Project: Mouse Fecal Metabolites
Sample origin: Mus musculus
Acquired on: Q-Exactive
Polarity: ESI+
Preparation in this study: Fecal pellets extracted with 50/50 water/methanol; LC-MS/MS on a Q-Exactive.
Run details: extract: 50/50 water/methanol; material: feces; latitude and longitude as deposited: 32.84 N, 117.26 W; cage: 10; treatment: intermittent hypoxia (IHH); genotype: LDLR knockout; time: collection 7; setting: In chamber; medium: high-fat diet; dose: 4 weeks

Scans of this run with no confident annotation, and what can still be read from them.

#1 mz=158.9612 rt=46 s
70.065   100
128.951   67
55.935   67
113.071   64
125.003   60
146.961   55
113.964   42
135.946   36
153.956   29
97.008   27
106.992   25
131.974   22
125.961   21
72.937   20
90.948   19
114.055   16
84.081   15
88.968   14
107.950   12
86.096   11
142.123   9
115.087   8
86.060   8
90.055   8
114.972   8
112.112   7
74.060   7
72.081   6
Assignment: Likely iron adduct ion: FeC3H5NO3+.

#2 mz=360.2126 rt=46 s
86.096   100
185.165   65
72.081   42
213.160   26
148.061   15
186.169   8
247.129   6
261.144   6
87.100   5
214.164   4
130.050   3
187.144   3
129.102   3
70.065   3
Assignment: Tentatively Leu-Val-Glu, CC(C)CC(N)C(=O)NC(C(=O)NC(CCC(=O)O)C(=O)O)C(C)C or a related isomer (C16H29N3O6, [M+H]+).
Candidates for C16H29N3O6 [M+H]+, with the chance of each: Leu-Val-Glu, CC(C)CC(N)C(=O)NC(C(=O)NC(CCC(=O)O)C(=O)O)C(C)C: 0.08; Val-Leu-Glu, CC(C)CC(NC(=O)C(N)C(C)C)C(=O)NC(CCC(=O)O)C(=O)O: 0.06; something else: 0.86
Peak assignments: 72.081: C4H10N+; 86.096: C5H12N+; 148.061: C5H10NO4+; 185.165: C10H21N2O+ loss of C6H9NO5; 213.160: C11H21N2O2+ loss of C5H9NO4; 247.129: C10H19N2O5+ loss of C6H11NO; 261.144: C11H21N2O5+ loss of C5H9NO

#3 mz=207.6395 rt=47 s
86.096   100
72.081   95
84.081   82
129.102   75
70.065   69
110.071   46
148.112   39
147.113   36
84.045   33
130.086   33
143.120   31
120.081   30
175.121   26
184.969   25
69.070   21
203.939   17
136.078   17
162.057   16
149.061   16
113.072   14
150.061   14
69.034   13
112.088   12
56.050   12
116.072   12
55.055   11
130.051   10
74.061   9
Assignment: Not annotated.

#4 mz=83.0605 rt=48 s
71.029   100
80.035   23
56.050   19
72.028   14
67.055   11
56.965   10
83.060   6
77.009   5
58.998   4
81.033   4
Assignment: Composition C4H7N2+; not identified further. May be an in-source fragment. Some main peaks are unassigned, so the spectrum may be mixed.

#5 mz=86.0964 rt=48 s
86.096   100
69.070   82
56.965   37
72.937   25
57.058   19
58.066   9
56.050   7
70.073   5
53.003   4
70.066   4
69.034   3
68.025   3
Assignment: Ion C5H12N+, likely [M+H]+ of C5H11N; structure open.
Candidates for C5H11N [M+H]+, with the chance of each: Piperidine, C1CCNCC1: 0.08; pentan-2-imine, CCCC(C)=N: 0.07; something else: 0.85
Peak assignments: 56.050: C3H6N+ loss of C2H6; 58.066: C3H8N+ loss of C2H4; 69.070: C5H9+ loss of NH3; 70.066: C4H8N+ loss of CH4; 86.096: C5H12N+ precursor

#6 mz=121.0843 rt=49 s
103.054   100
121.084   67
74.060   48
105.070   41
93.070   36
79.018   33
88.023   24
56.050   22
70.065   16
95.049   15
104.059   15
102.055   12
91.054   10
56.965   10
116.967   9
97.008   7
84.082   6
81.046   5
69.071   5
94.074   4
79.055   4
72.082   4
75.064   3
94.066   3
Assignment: Ion formula probably C8H10N+. The selected precursor is its M+1 isotope peak.

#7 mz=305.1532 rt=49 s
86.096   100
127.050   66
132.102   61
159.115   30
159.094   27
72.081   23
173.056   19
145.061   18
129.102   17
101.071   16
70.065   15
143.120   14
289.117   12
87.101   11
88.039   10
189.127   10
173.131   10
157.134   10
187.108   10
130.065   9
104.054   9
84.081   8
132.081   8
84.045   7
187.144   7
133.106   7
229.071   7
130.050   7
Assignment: Precursor loses C6H10O4 to 159.094. Fragments with one fitting formula: 132.081 C9H10N+, 130.065 C9H8N+, 101.071 C4H9N2O+, 88.039 C3H6NO2+, 86.096 C5H12N+, 84.081 C5H10N+, 84.045 C4H6NO+, 72.081 C4H10N+, 70.065 C4H8N+.

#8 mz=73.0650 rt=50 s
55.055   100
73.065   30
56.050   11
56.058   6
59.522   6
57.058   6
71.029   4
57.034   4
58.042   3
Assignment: Ion C4H9O+, likely [M+H]+ of C4H8O; structure open.
Candidates for C4H8O [M+H]+, with the chance of each: 2-methylpropanal, CC(C)C=O: 0.39; Butanone, CCC(C)=O: 0.11; something else: 0.50
Peak assignments: 55.055: C4H7+ loss of H2O; 57.034: C3H5O+ loss of CH4; 73.065: C4H9O+ precursor

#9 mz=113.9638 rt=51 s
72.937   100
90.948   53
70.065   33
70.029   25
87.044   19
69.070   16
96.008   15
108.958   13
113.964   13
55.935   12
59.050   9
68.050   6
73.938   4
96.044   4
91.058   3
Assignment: Likely iron adduct ion: FeC2H4NO+.

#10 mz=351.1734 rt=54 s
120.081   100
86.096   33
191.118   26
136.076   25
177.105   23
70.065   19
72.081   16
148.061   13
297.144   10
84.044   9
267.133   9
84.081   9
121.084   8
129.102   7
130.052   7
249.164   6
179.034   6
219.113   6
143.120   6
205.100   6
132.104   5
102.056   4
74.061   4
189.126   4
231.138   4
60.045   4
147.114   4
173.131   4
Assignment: Ion C14H27N2O8+, likely [M+H]+ of C14H26N2O8; structure open. This scan alone may not settle the call.
Peak assignments: 70.065: C4H8N+; 72.081: C4H10N+; 74.061: C3H8NO+; 84.044: C4H6NO+; 84.081: C5H10N+; 86.096: C5H12N+; 102.056: C4H8NO2+; 120.081: C8H10N+; 129.102: C6H13N2O+; 136.076: C8H10NO+; 148.061: C5H10NO4+; 179.034: C9H7O4+ loss of C5H20N2O4; 189.126: C13H17O+ loss of CH10N2O7; 191.118: C11H15N2O+ loss of C3H12O7; 219.113: C12H15N2O2+ loss of C2H12O6; 267.133: C13H19N2O4+ loss of CH8O4; 297.144: C14H21N2O5+ loss of 3 H2O

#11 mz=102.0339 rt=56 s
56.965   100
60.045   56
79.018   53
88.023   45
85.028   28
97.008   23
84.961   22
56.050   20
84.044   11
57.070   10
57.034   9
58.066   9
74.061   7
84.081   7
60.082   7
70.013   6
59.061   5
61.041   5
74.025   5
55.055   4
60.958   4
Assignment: Fragments with one fitting formula: 57.034 C3H5O+.

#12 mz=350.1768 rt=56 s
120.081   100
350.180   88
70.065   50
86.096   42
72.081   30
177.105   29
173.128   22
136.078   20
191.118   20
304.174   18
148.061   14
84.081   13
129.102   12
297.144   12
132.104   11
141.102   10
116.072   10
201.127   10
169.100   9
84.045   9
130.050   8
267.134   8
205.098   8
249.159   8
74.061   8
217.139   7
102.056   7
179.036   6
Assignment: Fragments with one fitting formula: 130.050 C5H8NO3+, 120.081 C8H10N+, 116.072 C5H10NO2+, 102.056 C4H8NO2+, 86.096 C5H12N+, 84.081 C5H10N+, 84.045 C4H6NO+, 74.061 C3H8NO+, 72.081 C4H10N+, 70.065 C4H8N+.

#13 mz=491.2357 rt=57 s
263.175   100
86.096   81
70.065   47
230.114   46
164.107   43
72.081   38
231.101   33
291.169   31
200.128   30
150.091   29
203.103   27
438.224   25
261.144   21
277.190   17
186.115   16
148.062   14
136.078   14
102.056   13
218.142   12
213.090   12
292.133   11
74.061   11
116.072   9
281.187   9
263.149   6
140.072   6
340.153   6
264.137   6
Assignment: Ion formula probably C20H35N4O10+.
Peak assignments: 70.065: C4H8N+; 72.081: C4H10N+; 74.061: C3H8NO+; 86.096: C5H12N+; 102.056: C4H8NO2+; 116.072: C5H10NO2+; 140.072: C7H10NO2+; 150.091: C9H12NO+; 164.107: C10H14NO+; 200.128: C10H18NO3+; 203.103: C8H15N2O4+; 213.090: C14H13O2+; 230.114: C9H16N3O4+; 231.101: C14H15O3+; 261.144: C11H21N2O5+; 263.175: C15H23N2O2+; 264.137: C18H18NO+; 277.190: C16H25N2O2+; 281.187: C15H25N2O3+; 291.169: C16H23N2O3+

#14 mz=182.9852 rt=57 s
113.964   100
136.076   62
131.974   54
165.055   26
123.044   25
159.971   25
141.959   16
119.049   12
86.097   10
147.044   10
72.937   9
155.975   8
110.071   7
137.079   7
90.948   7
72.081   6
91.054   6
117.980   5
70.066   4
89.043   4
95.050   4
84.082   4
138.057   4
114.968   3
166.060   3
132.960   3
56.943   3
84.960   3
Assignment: Likely iron adduct ion: FeC5H7N2O2+.

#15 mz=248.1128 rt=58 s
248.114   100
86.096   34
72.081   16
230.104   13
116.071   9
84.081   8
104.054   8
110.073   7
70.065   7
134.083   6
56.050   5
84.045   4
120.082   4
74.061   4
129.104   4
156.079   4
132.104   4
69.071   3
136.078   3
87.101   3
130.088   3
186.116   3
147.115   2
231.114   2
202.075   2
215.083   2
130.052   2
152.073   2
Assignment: Ion C11H14N5O2+, likely [M+H]+ of C11H13N5O2; structure open.
Peak assignments: 56.050: C3H6N+ loss of C8H8N4O2; 69.071: C5H9+ loss of C6H5N5O2; 70.065: C4H8N+ loss of C7H6N4O2; 72.081: C4H10N+ loss of C7H4N4O2; 74.061: C3H8NO+ loss of C8H6N4O; 84.045: C4H6NO+ loss of C7H8N4O; 84.081: C5H10N+ loss of C6H4N4O2; 116.071: C5H10NO2+ loss of C6H4N4; 230.104: C11H12N5O+ loss of H2O; 248.114: C11H14N5O2+ precursor
